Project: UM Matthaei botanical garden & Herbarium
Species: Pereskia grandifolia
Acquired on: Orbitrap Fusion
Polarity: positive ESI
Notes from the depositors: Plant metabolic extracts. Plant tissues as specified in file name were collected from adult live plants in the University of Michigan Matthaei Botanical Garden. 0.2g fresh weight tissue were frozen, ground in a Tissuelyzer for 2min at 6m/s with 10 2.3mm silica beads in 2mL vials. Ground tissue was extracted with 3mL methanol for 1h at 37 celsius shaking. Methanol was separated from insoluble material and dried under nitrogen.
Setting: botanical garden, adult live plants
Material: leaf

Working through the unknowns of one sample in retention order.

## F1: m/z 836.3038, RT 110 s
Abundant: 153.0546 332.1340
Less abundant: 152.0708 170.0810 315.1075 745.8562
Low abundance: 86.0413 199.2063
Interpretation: By mass alone: 170.0810 C8H12NO3+, 153.0546 C8H9O3+, 152.0708 C8H10NO2+. No formula scored well. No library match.

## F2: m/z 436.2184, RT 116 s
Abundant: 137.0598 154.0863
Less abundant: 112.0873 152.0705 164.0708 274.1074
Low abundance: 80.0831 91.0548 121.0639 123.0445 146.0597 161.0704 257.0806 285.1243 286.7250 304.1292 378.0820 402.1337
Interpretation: By mass alone: 154.0863 C8H12NO2+, 152.0705 C8H10NO2+, 137.0598 C8H9O2+, 112.0873 C5H10N3+. No formula scored well. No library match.

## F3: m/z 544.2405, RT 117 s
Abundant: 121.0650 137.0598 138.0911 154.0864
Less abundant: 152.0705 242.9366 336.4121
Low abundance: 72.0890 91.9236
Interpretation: By mass alone: 154.0864 C8H12NO2+, 152.0705 C8H10NO2+, 138.0911 C8H12NO+, 137.0598 C8H9O2+, 121.0650 C8H9O+. Candidate ion formulas, none certain: C20H45NNaO10P2+, score 0.23. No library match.

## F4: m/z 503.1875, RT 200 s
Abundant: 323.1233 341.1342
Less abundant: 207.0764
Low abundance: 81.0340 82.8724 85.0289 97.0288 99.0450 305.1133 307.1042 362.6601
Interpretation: Ion C21H31N2O12+, likely [M+H]+ of C21H30N2O12; structure open.
Annotated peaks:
m/z 85.0289 C4H5O2+
m/z 207.0764 C10H11N2O3+
m/z 323.1233 C15H19N2O6+
m/z 341.1342 C15H21N2O7+

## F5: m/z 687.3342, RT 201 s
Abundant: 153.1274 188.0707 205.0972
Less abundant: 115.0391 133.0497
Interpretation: By mass alone: 153.1274 C10H17O+, 133.0497 C5H9O4+, 115.0391 C5H7O3+. Candidate ion formulas, none certain: C32H51N2O14+, score 0.16. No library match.

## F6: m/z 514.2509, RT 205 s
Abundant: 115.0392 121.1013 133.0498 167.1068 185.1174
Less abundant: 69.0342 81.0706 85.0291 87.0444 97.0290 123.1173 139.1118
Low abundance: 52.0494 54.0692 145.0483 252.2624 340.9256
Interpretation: Tentative composition C21H40NO13+. A better scan would help confirm this.
Annotated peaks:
m/z 69.0342 C4H5O+
m/z 81.0706 C6H9+
m/z 85.0291 C4H5O2+
m/z 87.0444 C4H7O2+
m/z 97.0290 C5H5O2+
m/z 115.0392 C5H7O3+
m/z 121.1013 C9H13+
m/z 123.1173 C9H15+
m/z 133.0498 C5H9O4+
m/z 139.1118 C9H15O+
m/z 167.1068 C10H15O2+
m/z 185.1174 C10H17O3+

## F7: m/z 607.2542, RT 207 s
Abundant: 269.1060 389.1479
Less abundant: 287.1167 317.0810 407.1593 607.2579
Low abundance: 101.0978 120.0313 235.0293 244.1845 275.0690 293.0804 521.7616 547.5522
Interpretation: No formula scored well. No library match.

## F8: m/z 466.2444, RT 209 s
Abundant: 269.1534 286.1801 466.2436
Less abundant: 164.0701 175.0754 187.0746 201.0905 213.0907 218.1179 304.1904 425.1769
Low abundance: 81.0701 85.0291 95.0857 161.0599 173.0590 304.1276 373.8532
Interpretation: Neutral losses: C6H12O6 to 286.1801. By mass alone: 95.0857 C7H11+, 81.0701 C6H9+. No formula scored well. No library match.

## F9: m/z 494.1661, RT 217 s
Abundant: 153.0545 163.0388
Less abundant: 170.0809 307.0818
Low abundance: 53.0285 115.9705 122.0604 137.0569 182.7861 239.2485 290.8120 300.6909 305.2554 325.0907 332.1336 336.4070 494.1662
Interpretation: Ion C23H28NO11+, likely [M+H]+ of C23H27NO11; structure open. A better scan would help confirm this.
Annotated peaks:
m/z 122.0604 C7H8NO+
m/z 153.0545 C8H9O3+
m/z 163.0388 C9H7O3+
m/z 170.0809 C8H12NO3+
m/z 307.0818 C15H15O7+
m/z 494.1662 precursor
Ranked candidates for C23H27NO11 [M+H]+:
Cc1ncc(COC2OC(COC(=O)C=Cc3ccc(O)c(O)c3)C(O)C(O)C2O)c(CO)c1O (in silico) (0.11)
other (0.89)

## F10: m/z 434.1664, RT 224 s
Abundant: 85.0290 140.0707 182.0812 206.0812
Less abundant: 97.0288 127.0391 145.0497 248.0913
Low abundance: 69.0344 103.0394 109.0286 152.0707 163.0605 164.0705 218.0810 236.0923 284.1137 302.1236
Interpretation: Tentative composition C18H28NO11+. A better scan would help confirm this.
Annotated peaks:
m/z 85.0290 C4H5O2+
m/z 97.0288 C5H5O2+
m/z 103.0394 C4H7O3+
m/z 109.0286 C6H5O2+
m/z 127.0391 C6H7O3+
m/z 145.0497 C6H9O4+
m/z 163.0605 C6H11O5+
m/z 164.0705 C9H10NO2+
m/z 182.0812 C9H12NO3+
m/z 206.0812 C11H12NO3+
m/z 218.0810 C12H12NO3+
m/z 236.0923 C12H14NO4+
m/z 284.1137 C13H18NO6+
m/z 302.1236 C13H20NO7+

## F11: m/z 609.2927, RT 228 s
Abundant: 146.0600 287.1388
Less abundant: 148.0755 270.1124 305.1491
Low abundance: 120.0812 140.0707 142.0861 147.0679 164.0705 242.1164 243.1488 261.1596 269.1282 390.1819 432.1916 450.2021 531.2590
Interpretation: By mass alone: 148.0755 C9H10NO+, 142.0861 C7H12NO2+. No formula scored well. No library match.

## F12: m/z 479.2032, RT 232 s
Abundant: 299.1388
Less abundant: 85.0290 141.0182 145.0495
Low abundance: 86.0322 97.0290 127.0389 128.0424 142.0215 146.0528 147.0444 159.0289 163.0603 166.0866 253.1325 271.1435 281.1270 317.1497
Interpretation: By mass alone: 166.0866 C9H12NO2+, 163.0603 C6H11O5+, 145.0495 C6H9O4+, 141.0182 C6H5O4+, 127.0389 C6H7O3+. No formula scored well. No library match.

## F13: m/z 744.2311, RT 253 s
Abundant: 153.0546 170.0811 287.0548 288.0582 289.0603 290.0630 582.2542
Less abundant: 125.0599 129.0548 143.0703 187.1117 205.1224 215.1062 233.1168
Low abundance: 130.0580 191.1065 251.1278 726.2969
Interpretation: By mass alone: 170.0811 C8H12NO3+, 153.0546 C8H9O3+, 143.0703 C7H11O3+, 129.0548 C6H9O3+, 125.0599 C7H9O2+. No formula scored well. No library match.

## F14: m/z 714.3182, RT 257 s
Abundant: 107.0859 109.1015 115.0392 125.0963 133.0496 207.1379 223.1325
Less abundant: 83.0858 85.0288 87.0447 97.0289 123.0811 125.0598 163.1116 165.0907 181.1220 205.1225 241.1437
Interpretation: By mass alone: 163.1116 C11H15O+, 133.0496 C5H9O4+, 125.0963 C8H13O+, 125.0598 C7H9O2+, 115.0392 C5H7O3+, 109.1015 C8H13+, 107.0859 C8H11+, 97.0289 C5H5O2+, 85.0288 C4H5O2+, 83.0858 C6H11+. No formula scored well. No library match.

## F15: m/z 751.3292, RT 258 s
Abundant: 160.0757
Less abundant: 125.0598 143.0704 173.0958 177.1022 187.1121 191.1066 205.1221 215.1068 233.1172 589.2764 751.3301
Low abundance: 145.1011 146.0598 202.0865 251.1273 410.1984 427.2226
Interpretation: Neutral losses: C6H10O5 to 589.2764. By mass alone: 146.0598 C9H8NO+, 143.0704 C7H11O3+, 125.0598 C7H9O2+. No formula scored well. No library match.

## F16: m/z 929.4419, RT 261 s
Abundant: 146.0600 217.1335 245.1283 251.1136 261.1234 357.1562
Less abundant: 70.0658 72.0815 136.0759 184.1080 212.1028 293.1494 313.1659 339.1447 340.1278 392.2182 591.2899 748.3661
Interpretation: By mass alone: 136.0759 C8H10NO+. No formula scored well. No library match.

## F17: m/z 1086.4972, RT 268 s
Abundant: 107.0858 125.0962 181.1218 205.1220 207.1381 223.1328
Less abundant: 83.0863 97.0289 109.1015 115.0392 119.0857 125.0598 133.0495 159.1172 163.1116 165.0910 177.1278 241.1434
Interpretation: By mass alone: 165.0910 C10H13O2+, 163.1116 C11H15O+, 159.1172 C12H15+, 133.0495 C5H9O4+, 125.0962 C8H13O+, 125.0598 C7H9O2+, 119.0857 C9H11+, 115.0392 C5H7O3+, 109.1015 C8H13+, 107.0858 C8H11+. No formula scored well. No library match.

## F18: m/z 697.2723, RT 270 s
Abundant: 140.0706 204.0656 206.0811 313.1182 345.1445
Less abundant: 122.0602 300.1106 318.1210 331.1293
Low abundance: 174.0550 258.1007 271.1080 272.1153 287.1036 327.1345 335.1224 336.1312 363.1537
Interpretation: By mass alone: 140.0706 C7H10NO2+, 122.0602 C7H8NO+. No formula scored well. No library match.

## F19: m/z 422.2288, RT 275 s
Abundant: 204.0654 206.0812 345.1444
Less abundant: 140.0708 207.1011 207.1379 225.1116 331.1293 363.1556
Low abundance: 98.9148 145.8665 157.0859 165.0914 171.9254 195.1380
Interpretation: By mass alone: 165.0914 C10H13O2+, 157.0859 C8H13O3+, 140.0708 C7H10NO2+. Candidate ion formulas, none certain: C21H32N3O6+, score 0.28. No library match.

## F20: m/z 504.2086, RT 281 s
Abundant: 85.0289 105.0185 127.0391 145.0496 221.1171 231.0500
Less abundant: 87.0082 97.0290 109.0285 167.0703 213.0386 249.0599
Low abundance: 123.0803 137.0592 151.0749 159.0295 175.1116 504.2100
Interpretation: By mass alone: 167.0703 C9H11O3+, 145.0496 C6H9O4+, 127.0391 C6H7O3+, 123.0803 C8H11O+, 109.0285 C6H5O2+, 105.0185 C3H5O4+. No formula scored well. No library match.

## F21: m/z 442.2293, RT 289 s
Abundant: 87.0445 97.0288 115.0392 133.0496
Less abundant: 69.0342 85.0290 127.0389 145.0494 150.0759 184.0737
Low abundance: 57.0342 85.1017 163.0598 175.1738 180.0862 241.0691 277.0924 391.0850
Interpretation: By mass alone: 163.0598 C6H11O5+, 150.0759 C5H12NO4+, 145.0494 C6H9O4+, 133.0496 C5H9O4+, 127.0389 C6H7O3+, 115.0392 C5H7O3+, 97.0288 C5H5O2+. No formula scored well. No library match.

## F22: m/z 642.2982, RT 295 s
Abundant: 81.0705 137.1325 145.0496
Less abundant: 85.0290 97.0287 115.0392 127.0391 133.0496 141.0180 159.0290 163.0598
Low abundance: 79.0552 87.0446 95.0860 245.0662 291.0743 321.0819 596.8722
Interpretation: Tentative composition C27H48NO16+. A better scan would help confirm this.
Annotated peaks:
m/z 81.0705 C6H9+
m/z 85.0290 C4H5O2+
m/z 87.0446 C4H7O2+
m/z 95.0860 C7H11+
m/z 97.0287 C5H5O2+
m/z 115.0392 C5H7O3+
m/z 127.0391 C6H7O3+
m/z 133.0496 C5H9O4+
m/z 137.1325 C10H17+
m/z 141.0180 C6H5O4+
m/z 145.0496 C6H9O4+
m/z 159.0290 C6H7O5+
m/z 163.0598 C6H11O5+
m/z 245.0662 C10H13O7+
m/z 321.0819 C12H17O10+

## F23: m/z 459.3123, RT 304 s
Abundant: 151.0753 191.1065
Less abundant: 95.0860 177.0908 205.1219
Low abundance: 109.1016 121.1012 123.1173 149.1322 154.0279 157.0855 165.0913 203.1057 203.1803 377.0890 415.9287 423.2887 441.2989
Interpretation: By mass alone: 165.0913 C10H13O2+, 151.0753 C9H11O2+, 123.1173 C9H15+, 109.1016 C8H13+. No formula scored well. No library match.

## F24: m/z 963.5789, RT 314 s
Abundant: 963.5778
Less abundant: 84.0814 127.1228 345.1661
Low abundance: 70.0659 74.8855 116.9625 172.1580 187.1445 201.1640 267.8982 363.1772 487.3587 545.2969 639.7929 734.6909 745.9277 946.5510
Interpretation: Neutral losses: NH3 to 946.5510. By mass alone: 127.1228 C7H15N2+. No formula scored well. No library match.

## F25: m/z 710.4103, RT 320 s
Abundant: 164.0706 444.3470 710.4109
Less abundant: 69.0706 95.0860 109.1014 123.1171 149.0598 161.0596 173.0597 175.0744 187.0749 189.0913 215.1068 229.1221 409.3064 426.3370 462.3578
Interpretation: By mass alone: 123.1171 C9H15+, 109.1014 C8H13+, 95.0860 C7H11+. No formula scored well. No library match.
